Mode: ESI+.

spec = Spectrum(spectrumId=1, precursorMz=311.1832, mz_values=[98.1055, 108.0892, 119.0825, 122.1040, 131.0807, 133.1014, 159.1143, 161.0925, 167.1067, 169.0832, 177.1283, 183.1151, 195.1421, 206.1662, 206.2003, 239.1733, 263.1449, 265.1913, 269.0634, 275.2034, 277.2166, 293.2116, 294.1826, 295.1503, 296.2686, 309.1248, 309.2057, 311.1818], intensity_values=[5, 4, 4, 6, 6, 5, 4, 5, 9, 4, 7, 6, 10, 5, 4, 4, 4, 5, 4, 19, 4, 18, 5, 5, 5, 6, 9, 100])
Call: Ion formula probably C17H27O5+. The call may need more than this one scan. RT 4.7 min.

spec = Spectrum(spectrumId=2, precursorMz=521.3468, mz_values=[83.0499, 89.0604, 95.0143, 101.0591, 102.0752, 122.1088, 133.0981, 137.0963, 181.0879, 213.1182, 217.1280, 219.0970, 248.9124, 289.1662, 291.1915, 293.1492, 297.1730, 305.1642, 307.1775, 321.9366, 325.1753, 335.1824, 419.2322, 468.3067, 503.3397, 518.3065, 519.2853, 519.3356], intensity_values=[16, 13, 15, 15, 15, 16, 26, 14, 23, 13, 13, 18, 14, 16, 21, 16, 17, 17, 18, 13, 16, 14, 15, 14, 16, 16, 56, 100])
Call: Fragments with one fitting formula: 89.0604 C4H9O2+, 83.0499 C5H7O+. RT 4.7 min.

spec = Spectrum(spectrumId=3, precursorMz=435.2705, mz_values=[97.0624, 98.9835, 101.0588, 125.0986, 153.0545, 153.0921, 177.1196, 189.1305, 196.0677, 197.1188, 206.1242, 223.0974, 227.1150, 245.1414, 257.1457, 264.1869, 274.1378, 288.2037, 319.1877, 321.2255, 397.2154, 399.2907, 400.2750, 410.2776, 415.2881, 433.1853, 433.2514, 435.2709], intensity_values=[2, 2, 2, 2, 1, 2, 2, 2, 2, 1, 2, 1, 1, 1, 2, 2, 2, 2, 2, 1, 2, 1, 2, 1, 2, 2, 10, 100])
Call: Ion formula probably C25H39O6+. A better scan would help confirm this. RT 4.5 min.

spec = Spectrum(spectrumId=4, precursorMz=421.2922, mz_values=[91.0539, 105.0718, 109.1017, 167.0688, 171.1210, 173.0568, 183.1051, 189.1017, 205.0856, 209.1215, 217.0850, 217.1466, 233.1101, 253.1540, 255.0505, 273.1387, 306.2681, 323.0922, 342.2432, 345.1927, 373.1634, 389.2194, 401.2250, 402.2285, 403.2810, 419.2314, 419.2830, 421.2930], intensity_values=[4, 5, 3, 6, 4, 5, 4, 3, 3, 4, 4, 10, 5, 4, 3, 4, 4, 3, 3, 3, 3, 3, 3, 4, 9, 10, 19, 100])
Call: Mass differences fit H2O to 403.2810. Fragments with one fitting formula: 109.1017 C8H13+, 91.0539 C7H7+. RT 4.6 min.

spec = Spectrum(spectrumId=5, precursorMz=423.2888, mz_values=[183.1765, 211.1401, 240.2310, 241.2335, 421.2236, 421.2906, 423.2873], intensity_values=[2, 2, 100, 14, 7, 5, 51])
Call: Likely CCCCCCCCCCCC(=O)NCCC[N+](C)(C)CC(O)CS(=O)(=O)[O-] or a close isomer (C20H42N2O5S, [M+H]+). RT 4.6 min.
Annotated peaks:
- 423.2873 C20H43N2O5S+ precursor
- 240.2310 C15H30NO+
Candidates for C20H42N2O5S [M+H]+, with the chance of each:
- CCCCCCCCCCCC(=O)NCCC[N+](C)(C)CC(O)CS(=O)(=O)[O-], p=0.79
- other, p=0.21

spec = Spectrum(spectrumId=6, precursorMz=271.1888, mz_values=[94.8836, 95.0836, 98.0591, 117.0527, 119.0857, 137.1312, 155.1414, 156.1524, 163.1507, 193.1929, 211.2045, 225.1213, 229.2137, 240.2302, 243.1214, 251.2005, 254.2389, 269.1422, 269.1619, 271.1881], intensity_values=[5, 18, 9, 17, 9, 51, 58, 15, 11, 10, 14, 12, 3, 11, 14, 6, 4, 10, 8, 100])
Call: Ion formula probably C15H27O4+. RT 4.6 min.

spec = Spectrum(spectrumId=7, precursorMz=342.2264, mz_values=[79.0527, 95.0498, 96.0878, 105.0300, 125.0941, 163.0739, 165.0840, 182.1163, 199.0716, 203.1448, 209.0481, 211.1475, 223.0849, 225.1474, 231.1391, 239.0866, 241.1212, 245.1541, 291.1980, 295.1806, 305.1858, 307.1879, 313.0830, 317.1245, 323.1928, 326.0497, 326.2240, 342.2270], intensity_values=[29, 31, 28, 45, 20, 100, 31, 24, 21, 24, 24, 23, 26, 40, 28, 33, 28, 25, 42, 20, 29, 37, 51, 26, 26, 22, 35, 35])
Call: Ion formula probably C18H32NO5+. RT 4.5 min.

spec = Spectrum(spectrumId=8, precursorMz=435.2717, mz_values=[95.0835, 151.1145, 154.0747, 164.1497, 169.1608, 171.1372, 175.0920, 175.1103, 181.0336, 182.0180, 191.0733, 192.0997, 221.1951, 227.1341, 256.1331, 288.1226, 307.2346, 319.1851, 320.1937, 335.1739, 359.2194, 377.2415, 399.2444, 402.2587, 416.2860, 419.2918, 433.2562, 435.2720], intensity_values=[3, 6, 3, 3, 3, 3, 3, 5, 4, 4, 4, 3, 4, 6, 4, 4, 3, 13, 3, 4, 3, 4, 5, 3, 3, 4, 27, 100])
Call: Ion formula probably C25H39O6+. A better scan would help confirm this. RT 4.6 min.

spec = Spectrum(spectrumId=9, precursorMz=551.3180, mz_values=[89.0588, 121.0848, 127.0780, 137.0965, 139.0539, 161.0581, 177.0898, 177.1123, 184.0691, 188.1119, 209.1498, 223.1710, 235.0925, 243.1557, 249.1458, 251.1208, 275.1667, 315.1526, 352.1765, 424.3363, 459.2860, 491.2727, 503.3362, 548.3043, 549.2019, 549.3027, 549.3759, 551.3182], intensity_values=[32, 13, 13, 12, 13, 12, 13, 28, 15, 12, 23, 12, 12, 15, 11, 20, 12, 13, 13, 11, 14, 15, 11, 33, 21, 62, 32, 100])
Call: Fragments with one fitting formula: 137.0965 C9H13O+, 121.0848 C5H13O3+, 89.0588 C4H9O2+. RT 4.5 min.

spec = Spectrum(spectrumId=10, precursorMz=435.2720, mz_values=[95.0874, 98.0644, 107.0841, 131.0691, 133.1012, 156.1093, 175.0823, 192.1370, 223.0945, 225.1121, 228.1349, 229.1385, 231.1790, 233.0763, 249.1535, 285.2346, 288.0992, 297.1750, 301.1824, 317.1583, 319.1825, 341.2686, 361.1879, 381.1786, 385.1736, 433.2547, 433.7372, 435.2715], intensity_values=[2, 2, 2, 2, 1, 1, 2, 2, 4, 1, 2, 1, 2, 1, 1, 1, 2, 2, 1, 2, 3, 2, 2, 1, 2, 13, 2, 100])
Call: Ion formula probably C25H39O6+. A better scan would help confirm this. RT 4.6 min.

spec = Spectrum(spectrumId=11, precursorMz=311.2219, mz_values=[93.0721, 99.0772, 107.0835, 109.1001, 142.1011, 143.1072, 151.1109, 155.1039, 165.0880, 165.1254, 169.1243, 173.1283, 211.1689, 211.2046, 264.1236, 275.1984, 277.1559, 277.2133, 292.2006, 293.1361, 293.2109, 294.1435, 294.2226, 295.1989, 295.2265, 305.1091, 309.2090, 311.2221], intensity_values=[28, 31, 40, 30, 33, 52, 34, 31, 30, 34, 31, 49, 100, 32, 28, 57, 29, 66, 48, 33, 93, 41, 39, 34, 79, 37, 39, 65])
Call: C18H31O4+; most likely C18H30O4 as [M+H]+. No structure assigned. Much of the strong signal is not assigned to this ion. RT 4.5 min.

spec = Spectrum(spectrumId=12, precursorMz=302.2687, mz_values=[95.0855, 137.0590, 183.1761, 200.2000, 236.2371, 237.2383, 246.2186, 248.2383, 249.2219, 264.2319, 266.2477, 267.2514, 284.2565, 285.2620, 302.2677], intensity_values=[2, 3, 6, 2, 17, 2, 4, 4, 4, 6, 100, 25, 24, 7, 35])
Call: A weak lead: SPB 17:1;O3, C17H35NO3, [M+H]+. RT 4.6 min.
Annotated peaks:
- 302.2677 C17H36NO3+ precursor
- 284.2565 C17H34NO2+ (loss of H2O)
- 266.2477 C17H32NO+ (loss of 2 H2O)
- 236.2371 C16H30N+ (loss of CH6O3)

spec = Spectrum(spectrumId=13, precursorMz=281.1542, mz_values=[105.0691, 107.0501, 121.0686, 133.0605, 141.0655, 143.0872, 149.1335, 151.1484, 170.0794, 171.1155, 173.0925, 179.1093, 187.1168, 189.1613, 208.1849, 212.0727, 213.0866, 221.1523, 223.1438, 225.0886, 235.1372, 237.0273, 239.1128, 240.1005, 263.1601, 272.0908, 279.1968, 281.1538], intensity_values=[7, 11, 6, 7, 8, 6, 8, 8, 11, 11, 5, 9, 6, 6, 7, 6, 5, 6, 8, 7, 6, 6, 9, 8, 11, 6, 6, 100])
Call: Ion formula probably C19H21O2+. A better scan would help confirm this. RT 4.6 min.

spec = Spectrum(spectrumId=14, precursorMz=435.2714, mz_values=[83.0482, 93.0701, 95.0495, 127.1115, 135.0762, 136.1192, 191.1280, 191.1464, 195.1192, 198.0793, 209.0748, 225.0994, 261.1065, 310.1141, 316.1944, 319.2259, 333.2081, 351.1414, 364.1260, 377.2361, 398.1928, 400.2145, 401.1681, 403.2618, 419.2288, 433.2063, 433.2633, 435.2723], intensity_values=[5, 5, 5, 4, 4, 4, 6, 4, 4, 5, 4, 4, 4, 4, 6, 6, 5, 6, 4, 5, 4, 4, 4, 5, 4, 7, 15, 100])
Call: Ion formula probably C25H39O6+. A better scan would help confirm this. RT 4.5 min.

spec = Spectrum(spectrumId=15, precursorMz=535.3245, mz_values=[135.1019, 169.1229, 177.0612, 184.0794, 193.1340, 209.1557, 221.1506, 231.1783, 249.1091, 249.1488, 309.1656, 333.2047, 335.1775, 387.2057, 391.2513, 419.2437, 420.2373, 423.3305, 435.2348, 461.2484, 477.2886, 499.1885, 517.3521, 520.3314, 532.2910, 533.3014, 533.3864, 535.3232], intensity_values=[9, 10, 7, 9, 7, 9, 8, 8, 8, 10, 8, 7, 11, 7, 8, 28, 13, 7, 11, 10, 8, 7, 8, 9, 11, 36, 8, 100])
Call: Fragments with one fitting formula: 169.1229 C10H17O2+. RT 4.7 min.

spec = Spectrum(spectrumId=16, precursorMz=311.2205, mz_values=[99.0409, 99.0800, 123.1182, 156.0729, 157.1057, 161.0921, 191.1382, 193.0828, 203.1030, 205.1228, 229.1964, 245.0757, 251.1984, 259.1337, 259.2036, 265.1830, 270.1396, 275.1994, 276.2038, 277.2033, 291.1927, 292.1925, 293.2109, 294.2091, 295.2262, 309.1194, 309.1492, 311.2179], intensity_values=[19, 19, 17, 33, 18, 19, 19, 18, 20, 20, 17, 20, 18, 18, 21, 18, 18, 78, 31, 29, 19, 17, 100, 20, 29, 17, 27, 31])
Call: C18H31O4+; most likely C18H30O4 as [M+H]+. No structure assigned. Much of the strong signal is not assigned to this ion. RT 4.6 min.

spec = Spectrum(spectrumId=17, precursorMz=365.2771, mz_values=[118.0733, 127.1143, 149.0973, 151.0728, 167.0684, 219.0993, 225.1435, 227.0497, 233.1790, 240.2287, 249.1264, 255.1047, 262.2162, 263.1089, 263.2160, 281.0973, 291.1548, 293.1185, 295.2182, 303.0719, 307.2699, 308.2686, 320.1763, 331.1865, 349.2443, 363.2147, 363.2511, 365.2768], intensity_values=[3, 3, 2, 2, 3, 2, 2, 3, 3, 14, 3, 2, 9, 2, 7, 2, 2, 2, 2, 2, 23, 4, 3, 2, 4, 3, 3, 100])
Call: Lauramidopropyl betaine, CCCCCCCCCCCC(=O)NCCC[N+](C)(C)CC(=O)[O-] or a close isomer (C19H38N2O3, [M+Na]+). RT 4.6 min.

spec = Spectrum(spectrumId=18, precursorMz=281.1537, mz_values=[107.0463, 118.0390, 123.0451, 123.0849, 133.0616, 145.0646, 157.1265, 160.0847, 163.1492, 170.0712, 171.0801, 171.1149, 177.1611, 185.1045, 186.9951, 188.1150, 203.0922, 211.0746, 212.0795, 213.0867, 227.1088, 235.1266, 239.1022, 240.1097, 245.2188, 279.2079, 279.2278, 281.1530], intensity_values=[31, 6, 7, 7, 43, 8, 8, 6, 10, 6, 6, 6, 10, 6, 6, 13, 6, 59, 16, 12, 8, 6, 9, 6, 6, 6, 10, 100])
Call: Ion formula probably C19H21O2+. RT 4.5 min.

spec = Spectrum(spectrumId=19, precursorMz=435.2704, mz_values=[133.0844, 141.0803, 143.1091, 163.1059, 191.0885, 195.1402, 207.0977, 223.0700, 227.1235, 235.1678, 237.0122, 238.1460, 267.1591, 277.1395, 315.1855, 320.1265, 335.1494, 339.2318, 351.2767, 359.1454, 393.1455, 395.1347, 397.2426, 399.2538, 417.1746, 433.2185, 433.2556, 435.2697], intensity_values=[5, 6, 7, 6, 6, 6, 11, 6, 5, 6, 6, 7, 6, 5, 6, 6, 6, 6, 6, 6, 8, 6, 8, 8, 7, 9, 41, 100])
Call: Ion formula probably C23H40NaO6+. RT 4.5 min.

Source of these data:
Organism or sample type: Homo sapiens
MS platform: maXis
Preparation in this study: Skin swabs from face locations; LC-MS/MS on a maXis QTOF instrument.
Material: facial skin swab
Treatment: Colgate facial cleanser
Time: day 1, 4 hours after first use
Title: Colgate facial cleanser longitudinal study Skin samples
Keywords: Facial cleanser, skin, temporal
Accession: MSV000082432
